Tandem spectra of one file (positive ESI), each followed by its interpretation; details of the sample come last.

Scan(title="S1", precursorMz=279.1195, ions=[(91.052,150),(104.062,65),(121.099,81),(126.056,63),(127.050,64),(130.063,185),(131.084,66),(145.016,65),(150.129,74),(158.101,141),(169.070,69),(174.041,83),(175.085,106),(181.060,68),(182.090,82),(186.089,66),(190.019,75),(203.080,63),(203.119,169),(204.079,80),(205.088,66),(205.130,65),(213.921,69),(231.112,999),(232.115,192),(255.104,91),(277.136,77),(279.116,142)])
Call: Losses from the precursor: CH4S to 231.112. By mass alone: 150.129 C10H16N+, 126.056 C6H8NO2+. Elutes at 4.3 min.

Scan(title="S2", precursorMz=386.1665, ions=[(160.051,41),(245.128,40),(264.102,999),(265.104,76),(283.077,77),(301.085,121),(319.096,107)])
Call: Not annotated. Elutes at 3.8 min.

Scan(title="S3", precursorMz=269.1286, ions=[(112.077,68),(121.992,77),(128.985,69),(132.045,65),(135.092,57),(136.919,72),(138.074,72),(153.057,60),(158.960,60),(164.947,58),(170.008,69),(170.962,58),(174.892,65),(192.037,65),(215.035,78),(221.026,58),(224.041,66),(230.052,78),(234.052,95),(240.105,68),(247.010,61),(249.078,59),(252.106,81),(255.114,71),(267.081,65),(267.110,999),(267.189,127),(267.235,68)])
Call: The ion is C14H18N2NaO2+. This ion alone may not settle the call. Elutes at 3.8 min.

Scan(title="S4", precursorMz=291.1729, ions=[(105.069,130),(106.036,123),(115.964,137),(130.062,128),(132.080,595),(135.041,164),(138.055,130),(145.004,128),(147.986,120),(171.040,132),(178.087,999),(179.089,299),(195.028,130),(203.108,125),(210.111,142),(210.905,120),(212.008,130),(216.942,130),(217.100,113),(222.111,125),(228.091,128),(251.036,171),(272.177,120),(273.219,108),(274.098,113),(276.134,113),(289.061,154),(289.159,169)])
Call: Tentative formulas, best first: C16H23N2O3+ (50% of fragment height). Elutes at 4.3 min.

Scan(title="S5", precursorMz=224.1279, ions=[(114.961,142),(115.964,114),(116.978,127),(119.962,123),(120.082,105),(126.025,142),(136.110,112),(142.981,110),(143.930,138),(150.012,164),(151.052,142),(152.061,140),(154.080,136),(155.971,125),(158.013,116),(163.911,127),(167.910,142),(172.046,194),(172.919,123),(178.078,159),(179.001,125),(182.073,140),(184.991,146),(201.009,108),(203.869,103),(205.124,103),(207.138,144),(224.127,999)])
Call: Ion formula probably C10H19NNaO3+. This ion alone may not settle the call. Much of the strong signal is not assigned to this ion. Elutes at 4.5 min.

Scan(title="S6", precursorMz=202.1462, ions=[(101.949,93),(114.961,95),(118.050,83,"C4H8NO3+"),(128.957,93),(130.963,81),(131.978,79),(132.101,999,"C6H14NO2+"),(133.103,195),(133.977,95),(135.941,102),(138.973,93),(140.958,78),(142.971,86),(156.137,159,"C9H18NO+"),(156.982,81),(157.164,79),(158.968,102),(160.955,79),(161.062,98),(164.005,88),(165.057,119),(179.993,129),(180.071,117),(181.982,102),(184.136,93),(196.169,100),(197.009,85),(198.001,100)])
Call: Likely formula C10H19NO3 ([M+H]+, ion C10H20NO3+). Elutes at 4.5 min.

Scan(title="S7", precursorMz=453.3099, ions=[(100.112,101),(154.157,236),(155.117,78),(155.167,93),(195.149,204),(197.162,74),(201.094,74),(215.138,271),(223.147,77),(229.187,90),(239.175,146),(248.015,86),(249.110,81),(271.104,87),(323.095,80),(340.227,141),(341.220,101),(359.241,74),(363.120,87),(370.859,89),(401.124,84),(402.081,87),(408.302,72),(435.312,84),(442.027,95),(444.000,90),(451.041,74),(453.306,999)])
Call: By mass alone: 154.157 C10H20N+, 100.112 C6H14N+. Elutes at 4.3 min.

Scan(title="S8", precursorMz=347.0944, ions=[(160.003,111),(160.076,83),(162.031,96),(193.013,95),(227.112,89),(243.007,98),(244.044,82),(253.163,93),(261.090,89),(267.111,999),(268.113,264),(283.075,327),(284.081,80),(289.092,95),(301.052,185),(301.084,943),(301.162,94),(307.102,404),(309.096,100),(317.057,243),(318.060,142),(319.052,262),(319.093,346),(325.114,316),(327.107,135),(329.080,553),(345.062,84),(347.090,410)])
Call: Ion formula probably C21H15O5+. This scan alone may not settle the call. Much of the strong signal is not assigned to this ion. Elutes at 3.8 min.

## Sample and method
Source given for the study: mixed oral bacterial isolates
MS platform: maXis
Material: biofilm extract
Title: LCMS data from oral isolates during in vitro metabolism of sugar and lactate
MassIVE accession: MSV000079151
